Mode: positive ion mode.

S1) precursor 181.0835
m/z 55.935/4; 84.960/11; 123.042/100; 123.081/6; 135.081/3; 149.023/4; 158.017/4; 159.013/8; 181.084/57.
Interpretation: Peaks explained: 123.081 C8H11O+, 123.042 C5H8NaO2+. Tentative composition C8H14NaO3+.
Chance of each structure for C8H14O3 [M+Na]+: 27% 1-hydroxypropyl 2-methylbut-2-enoate, CC=C(C)C(=O)OC(O)CC | 9% 4-hydroxy-4-methylheptane-2,6-dione, CC(=O)CC(C)(O)CC(C)=O | 7% 1-hydroxypropyl 3-methylbut-2-enoate, CCC(O)OC(=O)C=C(C)C | 6% 6-hydroxy-6-methylheptane-2,4-dione, CC(=O)CC(=O)CC(C)(C)O | 51% not listed

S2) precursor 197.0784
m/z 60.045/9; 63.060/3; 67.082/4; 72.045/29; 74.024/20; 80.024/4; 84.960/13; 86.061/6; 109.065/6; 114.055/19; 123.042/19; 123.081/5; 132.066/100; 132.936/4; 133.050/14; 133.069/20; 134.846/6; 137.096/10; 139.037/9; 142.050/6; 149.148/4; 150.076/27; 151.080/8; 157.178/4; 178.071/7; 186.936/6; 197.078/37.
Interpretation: Tentative composition C8H14NaO4+. This spectrum alone may not be enough to confirm it. Much of the strong signal is not assigned to this ion.

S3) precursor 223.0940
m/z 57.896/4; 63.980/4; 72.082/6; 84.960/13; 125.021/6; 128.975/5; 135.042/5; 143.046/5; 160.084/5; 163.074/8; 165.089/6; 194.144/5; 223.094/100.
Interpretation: Tentative composition C10H16NaO4+. A better scan would help confirm this.

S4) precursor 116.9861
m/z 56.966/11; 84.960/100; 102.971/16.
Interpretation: Reads as inorganic or metal-containing ion.

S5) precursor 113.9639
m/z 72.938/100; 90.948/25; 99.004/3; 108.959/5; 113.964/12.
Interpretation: Reads as iron adduct ion (FeC2H4NO+).

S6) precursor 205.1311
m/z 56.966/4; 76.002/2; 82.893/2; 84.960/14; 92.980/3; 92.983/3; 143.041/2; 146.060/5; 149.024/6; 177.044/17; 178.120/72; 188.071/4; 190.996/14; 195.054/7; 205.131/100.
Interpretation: Tentative composition C10H18N2NaO+.

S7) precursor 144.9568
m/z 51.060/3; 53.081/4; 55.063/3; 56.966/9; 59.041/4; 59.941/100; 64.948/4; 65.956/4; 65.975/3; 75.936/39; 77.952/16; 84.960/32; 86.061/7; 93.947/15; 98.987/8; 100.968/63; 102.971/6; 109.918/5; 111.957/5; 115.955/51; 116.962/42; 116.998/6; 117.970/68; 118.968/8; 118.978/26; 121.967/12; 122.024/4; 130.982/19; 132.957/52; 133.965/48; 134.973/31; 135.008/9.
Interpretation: Reads as inorganic or metal-containing ion.

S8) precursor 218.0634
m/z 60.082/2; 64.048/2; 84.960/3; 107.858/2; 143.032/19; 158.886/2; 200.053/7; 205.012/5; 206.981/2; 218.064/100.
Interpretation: Fragment formulas: 200.053 C6H11NNaO5+, 143.032 C4H8NaO4+, 60.082 C3H10N+. Tentatively Glucosaminate, NC(C(=O)O)C(O)C(O)C(O)CO or a related isomer (C6H13NO6, [M+Na]+).
Chance of each structure for C6H13NO6 [M+Na]+: 49% Glucosaminate, NC(C(=O)O)C(O)C(O)C(O)CO | 6% 2,3,4,5,6-pentahydroxyhexanamide, NC(=O)C(O)C(O)C(O)C(O)CO | 45% not listed

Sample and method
MS platform: Q Exactive
Preparation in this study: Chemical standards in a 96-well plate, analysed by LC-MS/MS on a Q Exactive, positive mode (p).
Study design: A plate of chemical standards run on a Q Exactive to build reference MS/MS spectra for the GNPS library using the MSMS-Chooser workflow. Each well holds a different standard, so there is no experimental comparison.
Run type: standard
Method: Q Exactive, positive mode, LC-MS/MS
Project: MSMS-Chooser - GNPS00006
Tags: GNPS, Chemical Standards, MSMS-Chooser
